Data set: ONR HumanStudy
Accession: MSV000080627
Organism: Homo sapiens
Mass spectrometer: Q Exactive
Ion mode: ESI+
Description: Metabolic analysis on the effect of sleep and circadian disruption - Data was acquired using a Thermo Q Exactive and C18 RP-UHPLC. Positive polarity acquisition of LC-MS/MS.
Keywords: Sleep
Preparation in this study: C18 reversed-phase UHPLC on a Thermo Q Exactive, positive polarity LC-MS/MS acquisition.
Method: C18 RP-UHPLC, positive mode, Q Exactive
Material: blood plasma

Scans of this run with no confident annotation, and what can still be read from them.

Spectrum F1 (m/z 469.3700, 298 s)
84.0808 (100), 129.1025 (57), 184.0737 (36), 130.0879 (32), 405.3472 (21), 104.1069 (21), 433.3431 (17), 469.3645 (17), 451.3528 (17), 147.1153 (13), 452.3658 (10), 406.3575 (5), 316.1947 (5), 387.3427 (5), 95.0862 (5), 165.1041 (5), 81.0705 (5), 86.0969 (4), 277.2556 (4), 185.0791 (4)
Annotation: Fragments with one fitting formula: 104.1069 C5H14NO+, 84.0808 C5H10N+.

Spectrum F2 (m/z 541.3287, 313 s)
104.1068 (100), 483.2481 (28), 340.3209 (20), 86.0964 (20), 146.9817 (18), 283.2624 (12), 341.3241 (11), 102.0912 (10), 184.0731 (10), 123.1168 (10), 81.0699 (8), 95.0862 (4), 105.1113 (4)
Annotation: Fragments with one fitting formula: 123.1168 C9H15+, 104.1068 C5H14NO+, 86.0964 C5H12N+, 81.0699 C6H9+.

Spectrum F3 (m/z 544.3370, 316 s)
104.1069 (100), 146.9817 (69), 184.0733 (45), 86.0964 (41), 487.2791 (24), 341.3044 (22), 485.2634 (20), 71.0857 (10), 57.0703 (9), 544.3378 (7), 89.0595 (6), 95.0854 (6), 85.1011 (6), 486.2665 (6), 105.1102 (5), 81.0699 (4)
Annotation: Likely formula C26H52NO7P ([M+Na]+, ion C26H52NNaO7P+). Confidence 0.78.

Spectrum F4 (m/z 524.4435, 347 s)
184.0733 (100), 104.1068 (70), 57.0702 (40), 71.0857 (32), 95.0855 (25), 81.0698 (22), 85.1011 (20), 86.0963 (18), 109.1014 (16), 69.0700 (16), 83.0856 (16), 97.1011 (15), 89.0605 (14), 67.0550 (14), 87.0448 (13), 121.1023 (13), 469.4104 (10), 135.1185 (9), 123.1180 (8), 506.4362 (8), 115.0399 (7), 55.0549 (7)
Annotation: Formula candidates: C28H63NO5P+, score 0.09. Fragments with one fitting formula: 104.1068 C5H14NO+, 95.0855 C7H11+, 81.0698 C6H9+, 71.0857 C5H11+, 57.0702 C4H9+.

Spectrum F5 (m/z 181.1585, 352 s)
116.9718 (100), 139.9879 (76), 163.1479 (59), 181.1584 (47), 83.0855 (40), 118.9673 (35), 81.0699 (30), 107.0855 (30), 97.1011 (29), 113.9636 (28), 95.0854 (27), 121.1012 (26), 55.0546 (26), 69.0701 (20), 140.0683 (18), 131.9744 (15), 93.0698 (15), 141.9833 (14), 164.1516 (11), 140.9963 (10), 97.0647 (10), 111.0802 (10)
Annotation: Fragment formulas: 163.1479 C12H19+, 107.0855 C8H11+, 83.0855 C6H11+, 81.0699 C6H9+. The ion is C12H21O+. Confidence 1.00.

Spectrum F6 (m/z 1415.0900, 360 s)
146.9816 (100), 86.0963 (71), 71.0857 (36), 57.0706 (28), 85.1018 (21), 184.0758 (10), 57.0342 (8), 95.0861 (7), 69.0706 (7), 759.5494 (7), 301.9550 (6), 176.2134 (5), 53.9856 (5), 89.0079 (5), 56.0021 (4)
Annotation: Fragments with one fitting formula: 86.0963 C5H12N+, 85.1018 C6H13+, 71.0857 C5H11+, 57.0706 C4H9+, 57.0342 C3H5O+.

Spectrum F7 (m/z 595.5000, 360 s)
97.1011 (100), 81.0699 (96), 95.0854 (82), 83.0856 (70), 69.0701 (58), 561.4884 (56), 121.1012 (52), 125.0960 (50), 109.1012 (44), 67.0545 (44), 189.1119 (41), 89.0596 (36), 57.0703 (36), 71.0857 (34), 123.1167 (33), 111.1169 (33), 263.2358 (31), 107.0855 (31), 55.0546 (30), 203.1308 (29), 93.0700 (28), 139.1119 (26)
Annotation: Fragments with one fitting formula: 97.1011 C7H13+, 95.0854 C7H11+, 83.0856 C6H11+, 81.0699 C6H9+, 69.0701 C5H9+.

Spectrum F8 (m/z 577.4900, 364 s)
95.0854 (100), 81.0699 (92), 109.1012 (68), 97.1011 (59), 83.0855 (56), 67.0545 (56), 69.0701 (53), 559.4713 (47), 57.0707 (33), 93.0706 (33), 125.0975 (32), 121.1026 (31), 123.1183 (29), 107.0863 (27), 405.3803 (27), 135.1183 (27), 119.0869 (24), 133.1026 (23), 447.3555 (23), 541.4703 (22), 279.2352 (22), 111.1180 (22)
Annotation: Losses from the precursor: 2 H2O to 541.4703. Fragments with one fitting formula: 109.1012 C8H13+, 97.1011 C7H13+, 95.0854 C7H11+, 83.0855 C6H11+, 81.0699 C6H9+.

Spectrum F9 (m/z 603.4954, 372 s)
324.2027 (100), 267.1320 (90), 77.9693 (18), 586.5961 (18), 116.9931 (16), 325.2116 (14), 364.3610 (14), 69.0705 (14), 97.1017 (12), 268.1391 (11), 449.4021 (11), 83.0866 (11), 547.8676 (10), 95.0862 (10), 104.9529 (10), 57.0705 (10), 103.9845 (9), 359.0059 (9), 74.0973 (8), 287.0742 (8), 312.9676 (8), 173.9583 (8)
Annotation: Fragments with one fitting formula: 97.1017 C7H13+, 95.0862 C7H11+, 83.0866 C6H11+, 69.0705 C5H9+, 57.0705 C4H9+.

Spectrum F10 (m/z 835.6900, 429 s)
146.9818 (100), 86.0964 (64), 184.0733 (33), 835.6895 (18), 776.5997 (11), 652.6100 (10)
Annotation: Peaks explained: 184.0733 C5H15NO4P+, 86.0964 C5H12N+. Ion formula probably C46H96N2O8P+.

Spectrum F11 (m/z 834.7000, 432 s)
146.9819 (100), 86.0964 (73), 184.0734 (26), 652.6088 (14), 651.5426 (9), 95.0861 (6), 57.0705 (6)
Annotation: Fragments with one fitting formula: 95.0861 C7H11+, 86.0964 C5H12N+, 57.0705 C4H9+.

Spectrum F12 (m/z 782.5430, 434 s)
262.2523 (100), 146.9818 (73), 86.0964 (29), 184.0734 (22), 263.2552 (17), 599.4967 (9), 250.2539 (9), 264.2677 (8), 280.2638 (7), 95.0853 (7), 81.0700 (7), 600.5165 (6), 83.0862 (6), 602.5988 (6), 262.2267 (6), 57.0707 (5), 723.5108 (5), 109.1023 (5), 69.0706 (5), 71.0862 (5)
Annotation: Fragments with one fitting formula: 95.0853 C7H11+, 86.0964 C5H12N+, 83.0862 C6H11+, 81.0700 C6H9+, 57.0707 C4H9+.

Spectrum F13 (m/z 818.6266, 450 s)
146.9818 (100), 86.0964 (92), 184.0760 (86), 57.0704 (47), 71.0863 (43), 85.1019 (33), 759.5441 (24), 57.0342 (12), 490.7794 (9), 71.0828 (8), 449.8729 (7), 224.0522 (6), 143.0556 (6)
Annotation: Fragments with one fitting formula: 86.0964 C5H12N+, 85.1019 C6H13+, 71.0863 C5H11+, 57.0704 C4H9+, 57.0342 C3H5O+.

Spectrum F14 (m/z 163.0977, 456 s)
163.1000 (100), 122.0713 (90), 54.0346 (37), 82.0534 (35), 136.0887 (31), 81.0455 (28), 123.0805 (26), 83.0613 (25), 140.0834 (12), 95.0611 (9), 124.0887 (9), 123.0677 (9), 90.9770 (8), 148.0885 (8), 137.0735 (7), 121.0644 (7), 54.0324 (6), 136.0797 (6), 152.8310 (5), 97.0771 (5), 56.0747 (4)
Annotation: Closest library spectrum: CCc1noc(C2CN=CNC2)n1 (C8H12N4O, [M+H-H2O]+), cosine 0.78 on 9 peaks; too weak to name it. Formula candidates: C8H11N4+, score 0.51. Fragments with one fitting formula: 97.0771 C5H9N2+, 95.0611 C5H7N2+, 83.0613 C4H7N2+, 81.0455 C4H5N2+, 54.0346 C3H4N+.
